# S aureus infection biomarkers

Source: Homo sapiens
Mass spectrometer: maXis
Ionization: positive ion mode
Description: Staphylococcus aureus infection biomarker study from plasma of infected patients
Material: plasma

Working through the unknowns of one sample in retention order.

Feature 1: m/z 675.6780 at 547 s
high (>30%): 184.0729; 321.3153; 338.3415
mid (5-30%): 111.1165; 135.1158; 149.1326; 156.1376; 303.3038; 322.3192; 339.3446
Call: Possibly a dimer of the ion at 338.3415. Small ions: 149.1326 C11H17+, 111.1165 C8H15+. Formula candidates: C44H87N2O2+ (score 0.37, explains 100%).

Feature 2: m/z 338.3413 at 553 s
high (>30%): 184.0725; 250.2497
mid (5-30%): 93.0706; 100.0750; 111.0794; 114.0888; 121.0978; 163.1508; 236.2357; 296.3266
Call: Losses from the precursor: C2H2O to 296.3266. Formula candidates: C22H44NO+ (score 0.78, explains 71%). If right, neutral C22H43NO, [M+H]+. Under C22H44NO+: assigned ions: 250.2497 C17H32N+, 114.0888 C6H12NO+.

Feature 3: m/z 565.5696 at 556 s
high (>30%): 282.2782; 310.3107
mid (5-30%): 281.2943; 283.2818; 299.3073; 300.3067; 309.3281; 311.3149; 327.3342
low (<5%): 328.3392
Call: [M+H]+ of C36H72N2O2; probably N-[2-(hexadecanoylamino)ethyl]octadecanamide, CCCCCCCCCCCCCCCCCC(=O)NCCNC(=O)CCCCCCCCCCCCCCC or a near isomer. Class: Fatty Acyls.
Possible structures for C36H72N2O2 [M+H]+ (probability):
- N-[2-(hexadecanoylamino)ethyl]octadecanamide, CCCCCCCCCCCCCCCCCC(=O)NCCNC(=O)CCCCCCCCCCCCCCC, p=0.73
- not listed, p=0.27
